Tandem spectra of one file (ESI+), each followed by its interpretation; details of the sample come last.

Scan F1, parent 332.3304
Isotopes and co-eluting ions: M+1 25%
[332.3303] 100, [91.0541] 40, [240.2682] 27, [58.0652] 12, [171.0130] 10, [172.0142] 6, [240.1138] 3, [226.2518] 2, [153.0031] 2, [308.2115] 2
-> [M]+ of C23H42N; a weak lead is Benzyl-dimethyl-tetradecylammonium, CCCCCCCCCCCCCC[N+](C)(C)Cc1ccccc1 or something close to it. Likely class: Benzene and substituted derivatives. tR 406 s.
Assigned peaks: 58.0652 C3H8N+; 91.0541 C7H7+; 226.2518 C15H32N+; 240.2682 C16H34N+ (loss of C7H8); 332.3303 C23H42N+ (precursor)
Candidates for C23H42N [M]+, with the chance of each: Benzyl-dimethyl-tetradecylammonium, CCCCCCCCCCCCCC[N+](C)(C)Cc1ccccc1 0.62; something else 0.38

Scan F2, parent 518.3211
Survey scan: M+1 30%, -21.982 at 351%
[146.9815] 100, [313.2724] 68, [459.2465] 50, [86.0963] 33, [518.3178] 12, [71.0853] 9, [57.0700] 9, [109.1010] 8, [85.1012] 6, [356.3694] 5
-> Probably LPC 16:0, C24H50NO7P, as [M+Na]+. tR 406 s.
Assigned peaks: 57.0700 C4H9+; 71.0853 C5H11+; 85.1012 C6H13+; 86.0963 C5H12N+; 109.1010 C8H13+; 146.9815 C2H5NaO4P+; 313.2724 C19H37O3+; 459.2465 C21H41NaO7P+ (loss of C3H9N); 518.3178 C24H50NNaO7P+ (precursor)

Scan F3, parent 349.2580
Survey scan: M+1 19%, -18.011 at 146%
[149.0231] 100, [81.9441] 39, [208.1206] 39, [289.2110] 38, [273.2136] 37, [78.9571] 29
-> Ion formula probably C18H37O6+. Much of the strong signal is not assigned to this ion. tR 407 s.

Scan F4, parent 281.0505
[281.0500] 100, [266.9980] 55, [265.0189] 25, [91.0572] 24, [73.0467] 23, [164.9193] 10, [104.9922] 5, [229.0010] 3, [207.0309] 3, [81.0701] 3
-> Likely siloxane background ion. tR 409 s.

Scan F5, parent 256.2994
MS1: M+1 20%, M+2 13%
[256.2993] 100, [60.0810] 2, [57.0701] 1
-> Likely Trimethyltetradecylammonium, CCCCCCCCCCCCCC[N+](C)(C)C or a close isomer (C17H38N, [M]+). Likely class: Organonitrogen compounds. tR 410 s.
Assigned peaks: 57.0701 C4H9+; 60.0810 C3H10N+; 256.2993 C17H38N+ (precursor)
Candidates for C17H38N [M]+, with the chance of each: Trimethyltetradecylammonium, CCCCCCCCCCCCCC[N+](C)(C)C 0.82; something else 0.18

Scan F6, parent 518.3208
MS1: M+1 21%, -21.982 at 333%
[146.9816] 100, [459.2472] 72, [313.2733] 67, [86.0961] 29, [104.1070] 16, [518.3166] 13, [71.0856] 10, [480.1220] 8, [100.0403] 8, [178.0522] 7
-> Tentatively the lipid LPC 16:0 (C24H50NO7P, [M+Na]+). tR 413 s.
Assigned peaks: 71.0856 C5H11+; 86.0961 C5H12N+; 104.1070 C5H14NO+; 146.9816 C2H5NaO4P+; 313.2733 C19H37O3+; 459.2472 C21H41NaO7P+ (loss of C3H9N); 518.3166 C24H50NNaO7P+ (precursor)

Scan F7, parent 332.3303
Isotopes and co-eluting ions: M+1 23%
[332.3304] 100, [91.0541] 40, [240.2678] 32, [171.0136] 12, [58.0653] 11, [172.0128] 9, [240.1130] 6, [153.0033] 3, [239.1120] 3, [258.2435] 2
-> [M]+ of C23H42N; a weak lead is Benzyl-dimethyl-tetradecylammonium, CCCCCCCCCCCCCC[N+](C)(C)Cc1ccccc1 or something close to it. Likely class: Benzene and substituted derivatives. tR 413 s.
Assigned peaks: 58.0653 C3H8N+; 91.0541 C7H7+; 240.2678 C16H34N+ (loss of C7H8); 332.3304 C23H42N+ (precursor)
Candidates for C23H42N [M]+, with the chance of each: Benzyl-dimethyl-tetradecylammonium, CCCCCCCCCCCCCC[N+](C)(C)Cc1ccccc1 0.61; something else 0.39

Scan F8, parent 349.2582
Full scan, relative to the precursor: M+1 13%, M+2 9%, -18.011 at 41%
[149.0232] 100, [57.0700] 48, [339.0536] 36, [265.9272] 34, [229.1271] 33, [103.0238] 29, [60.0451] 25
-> Ion formula probably C18H37O6+. Much of the strong signal is not assigned to this ion. tR 415 s.

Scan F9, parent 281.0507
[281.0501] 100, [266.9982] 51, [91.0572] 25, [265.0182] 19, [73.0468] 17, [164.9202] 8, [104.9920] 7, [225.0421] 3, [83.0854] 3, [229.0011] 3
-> Likely siloxane background ion. tR 416 s.

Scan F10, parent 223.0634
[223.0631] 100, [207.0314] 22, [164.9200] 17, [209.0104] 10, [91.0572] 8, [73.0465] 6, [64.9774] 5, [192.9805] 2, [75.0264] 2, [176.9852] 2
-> Likely siloxane background ion. tR 417 s.

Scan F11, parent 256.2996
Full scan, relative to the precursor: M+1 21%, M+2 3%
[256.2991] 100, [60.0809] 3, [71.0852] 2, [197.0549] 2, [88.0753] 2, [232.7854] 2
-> Composition C17H38N+; not identified further. tR 417 s.

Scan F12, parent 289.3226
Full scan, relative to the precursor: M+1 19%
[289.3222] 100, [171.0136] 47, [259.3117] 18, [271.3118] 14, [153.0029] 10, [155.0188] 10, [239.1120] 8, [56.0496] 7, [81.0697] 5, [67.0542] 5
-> Losses from the precursor: H2O to 271.3118, CH2O to 259.3117. By mass alone: 81.0697 C6H9+, 67.0542 C5H7+, 56.0496 C3H6N+. tR 417 s.

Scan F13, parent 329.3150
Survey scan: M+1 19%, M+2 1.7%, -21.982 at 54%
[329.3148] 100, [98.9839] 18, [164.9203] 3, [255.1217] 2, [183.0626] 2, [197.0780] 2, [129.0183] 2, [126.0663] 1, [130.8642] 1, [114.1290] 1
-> By mass alone: 129.0183 C5H5O4+, 126.0663 C5H8N3O+. tR 418 s.

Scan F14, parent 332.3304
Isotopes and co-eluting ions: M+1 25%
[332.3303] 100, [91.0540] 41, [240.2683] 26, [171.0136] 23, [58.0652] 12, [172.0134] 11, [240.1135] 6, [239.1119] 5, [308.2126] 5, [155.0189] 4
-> [M]+ of C23H42N; a weak lead is Benzyl-dimethyl-tetradecylammonium, CCCCCCCCCCCCCC[N+](C)(C)Cc1ccccc1 or something close to it. tR 420 s.
Assigned peaks: 58.0652 C3H8N+; 91.0540 C7H7+; 240.2683 C16H34N+ (loss of C7H8); 332.3303 C23H42N+ (precursor)
Candidates for C23H42N [M]+, with the chance of each: Benzyl-dimethyl-tetradecylammonium, CCCCCCCCCCCCCC[N+](C)(C)Cc1ccccc1 0.61; something else 0.39

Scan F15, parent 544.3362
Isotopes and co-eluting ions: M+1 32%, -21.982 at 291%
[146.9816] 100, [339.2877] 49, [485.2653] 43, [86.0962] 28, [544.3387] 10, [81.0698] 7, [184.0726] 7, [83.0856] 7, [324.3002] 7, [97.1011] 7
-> Probably LPC 18:1, C26H52NO7P, as [M+Na]+. tR 421 s.
Assigned peaks: 81.0698 C6H9+; 83.0856 C6H11+; 86.0962 C5H12N+; 97.1011 C7H13+; 146.9816 C2H5NaO4P+; 339.2877 C21H39O3+; 544.3387 C26H52NNaO7P+ (precursor)

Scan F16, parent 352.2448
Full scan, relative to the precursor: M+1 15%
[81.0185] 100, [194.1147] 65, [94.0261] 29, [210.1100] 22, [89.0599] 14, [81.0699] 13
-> Likely formula C18H35NO4 ([M+Na]+, ion C18H35NNaO4+). tR 421 s.
Assigned peaks: 81.0185 CH5O4+; 81.0699 C6H9+; 94.0261 C3H5NNaO+; 194.1147 C9H17NNaO2+; 210.1100 C9H17NNaO3+
Candidates for C18H35NO4 [M+Na]+, with the chance of each: CCCCCCCCC1OOC(CCCCCCCC(N)=O)O1 (in silico) 0.19; something else 0.81

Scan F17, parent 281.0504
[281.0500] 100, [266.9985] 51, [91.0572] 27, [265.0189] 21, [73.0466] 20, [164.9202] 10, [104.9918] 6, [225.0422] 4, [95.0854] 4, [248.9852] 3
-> Likely siloxane background ion. tR 422 s.

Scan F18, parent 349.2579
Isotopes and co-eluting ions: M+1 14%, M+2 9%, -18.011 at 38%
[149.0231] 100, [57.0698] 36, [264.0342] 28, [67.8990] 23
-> Composition C18H37O6+; not identified further. tR 422 s.

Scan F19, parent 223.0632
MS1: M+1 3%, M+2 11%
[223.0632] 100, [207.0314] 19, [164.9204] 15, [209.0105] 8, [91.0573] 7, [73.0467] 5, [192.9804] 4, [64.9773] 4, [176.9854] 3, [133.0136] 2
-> Likely siloxane background ion. tR 423 s.

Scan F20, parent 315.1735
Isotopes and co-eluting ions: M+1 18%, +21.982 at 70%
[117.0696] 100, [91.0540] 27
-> Ion formula probably C23H23O+. tR 423 s.
Assigned peaks: 91.0540 C7H7+; 117.0696 C9H9+

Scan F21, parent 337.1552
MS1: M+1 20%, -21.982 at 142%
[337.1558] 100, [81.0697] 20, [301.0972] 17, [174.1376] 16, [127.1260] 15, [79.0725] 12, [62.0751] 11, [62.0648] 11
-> Ion formula probably C23H22NaO+. Another ion of the same compound would help confirm this. tR 423 s.

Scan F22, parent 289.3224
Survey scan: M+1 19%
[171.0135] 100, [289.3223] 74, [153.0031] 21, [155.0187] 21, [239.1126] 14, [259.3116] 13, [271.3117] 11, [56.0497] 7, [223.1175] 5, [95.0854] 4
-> Losses from the precursor: H2O to 271.3117, CH2O to 259.3116. By mass alone: 56.0497 C3H6N+. tR 423 s.

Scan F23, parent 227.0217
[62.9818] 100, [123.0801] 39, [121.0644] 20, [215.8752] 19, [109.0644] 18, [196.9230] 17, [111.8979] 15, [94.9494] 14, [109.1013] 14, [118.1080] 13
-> No confident match or formula. The spectrum may be mixed. tR 426 s.

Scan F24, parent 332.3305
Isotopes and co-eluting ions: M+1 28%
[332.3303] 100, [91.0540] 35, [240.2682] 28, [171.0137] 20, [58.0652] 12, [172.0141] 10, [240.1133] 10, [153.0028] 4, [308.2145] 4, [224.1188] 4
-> [M]+ of C23H42N; a weak lead is Benzyl-dimethyl-tetradecylammonium, CCCCCCCCCCCCCC[N+](C)(C)Cc1ccccc1 or something close to it. Likely class: Benzene and substituted derivatives. tR 427 s.
Assigned peaks: 58.0652 C3H8N+; 91.0540 C7H7+; 240.2682 C16H34N+ (loss of C7H8); 332.3303 C23H42N+ (precursor)
Candidates for C23H42N [M]+, with the chance of each: Benzyl-dimethyl-tetradecylammonium, CCCCCCCCCCCCCC[N+](C)(C)Cc1ccccc1 0.62; something else 0.38

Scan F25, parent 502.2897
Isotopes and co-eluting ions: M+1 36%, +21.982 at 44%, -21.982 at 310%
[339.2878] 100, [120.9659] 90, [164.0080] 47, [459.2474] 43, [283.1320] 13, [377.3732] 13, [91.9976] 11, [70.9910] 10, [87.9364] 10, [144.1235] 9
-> Likely formula C23H46NO7P ([M+Na]+, ion C23H46NNaO7P+). A better scan would help confirm this. tR 428 s.
Assigned peaks: 91.9976 CH2NO4+; 164.0080 C2H8NNaO4P+; 339.2878 C21H39O3+; 459.2474 C21H41NaO7P+ (loss of C2H5N)

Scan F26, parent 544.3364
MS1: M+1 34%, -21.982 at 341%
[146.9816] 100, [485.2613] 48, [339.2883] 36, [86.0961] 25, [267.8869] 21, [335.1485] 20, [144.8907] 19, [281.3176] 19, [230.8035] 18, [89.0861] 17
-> Tentatively the lipid LPC 18:1 (C26H52NO7P, [M+Na]+). tR 428 s.
Assigned peaks: 86.0961 C5H12N+; 146.9816 C2H5NaO4P+; 339.2883 C21H39O3+; 485.2613 C23H43NaO7P+ (loss of C3H9N)

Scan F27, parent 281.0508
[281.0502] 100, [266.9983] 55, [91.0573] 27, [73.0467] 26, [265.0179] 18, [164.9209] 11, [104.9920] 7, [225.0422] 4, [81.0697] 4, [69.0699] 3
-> Likely siloxane background ion. tR 429 s.

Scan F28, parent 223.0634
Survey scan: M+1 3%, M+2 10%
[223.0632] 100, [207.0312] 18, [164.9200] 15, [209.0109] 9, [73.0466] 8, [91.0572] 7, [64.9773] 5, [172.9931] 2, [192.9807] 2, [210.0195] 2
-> Likely siloxane background ion. tR 429 s.

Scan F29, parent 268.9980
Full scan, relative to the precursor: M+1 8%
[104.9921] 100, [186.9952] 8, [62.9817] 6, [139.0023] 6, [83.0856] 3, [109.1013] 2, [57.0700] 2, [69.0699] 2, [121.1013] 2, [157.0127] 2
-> Reads as salt cluster ion (C6H9O6Na4+). tR 430 s.

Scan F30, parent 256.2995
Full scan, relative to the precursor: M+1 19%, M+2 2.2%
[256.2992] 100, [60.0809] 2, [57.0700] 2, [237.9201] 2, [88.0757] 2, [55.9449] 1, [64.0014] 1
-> [M]+ of C17H38N; a weak lead is Trimethyltetradecylammonium, CCCCCCCCCCCCCC[N+](C)(C)C or something close to it. tR 432 s.

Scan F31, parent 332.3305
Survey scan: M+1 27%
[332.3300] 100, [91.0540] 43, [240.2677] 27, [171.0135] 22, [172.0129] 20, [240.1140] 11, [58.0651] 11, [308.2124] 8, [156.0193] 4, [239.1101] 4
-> [M]+ of C23H42N; a weak lead is Benzyl-dimethyl-tetradecylammonium, CCCCCCCCCCCCCC[N+](C)(C)Cc1ccccc1 or something close to it. Likely class: Benzene and substituted derivatives. tR 433 s.
Assigned peaks: 58.0651 C3H8N+; 91.0540 C7H7+; 240.2677 C16H34N+ (loss of C7H8); 332.3300 C23H42N+ (precursor)
Candidates for C23H42N [M]+, with the chance of each: Benzyl-dimethyl-tetradecylammonium, CCCCCCCCCCCCCC[N+](C)(C)Cc1ccccc1 0.62; something else 0.38

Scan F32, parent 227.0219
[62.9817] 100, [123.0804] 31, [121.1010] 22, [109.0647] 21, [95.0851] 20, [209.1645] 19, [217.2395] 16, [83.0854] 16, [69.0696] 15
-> By mass alone: 69.0696 C5H9+. The spectrum may be mixed. tR 434 s.

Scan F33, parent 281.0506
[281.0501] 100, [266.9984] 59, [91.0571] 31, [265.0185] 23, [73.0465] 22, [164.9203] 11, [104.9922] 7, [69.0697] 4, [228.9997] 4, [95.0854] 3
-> Likely siloxane background ion. tR 436 s.

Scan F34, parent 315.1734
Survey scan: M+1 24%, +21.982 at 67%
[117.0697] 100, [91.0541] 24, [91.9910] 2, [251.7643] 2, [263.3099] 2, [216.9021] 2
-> Ion formula probably C23H23O+. A better scan would help confirm this. tR 436 s.
Assigned peaks: 91.0541 C7H7+; 117.0697 C9H9+

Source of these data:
Species: Homo sapiens
Instrument: Thermo Q Exactive Orbitrap
Sample metadata: time: 24 hours; method: reversed phase C18, positive mode; treatment: 13C3 serine tracer; genotype: wild type; strain: A549; material: lung cancer cells
Data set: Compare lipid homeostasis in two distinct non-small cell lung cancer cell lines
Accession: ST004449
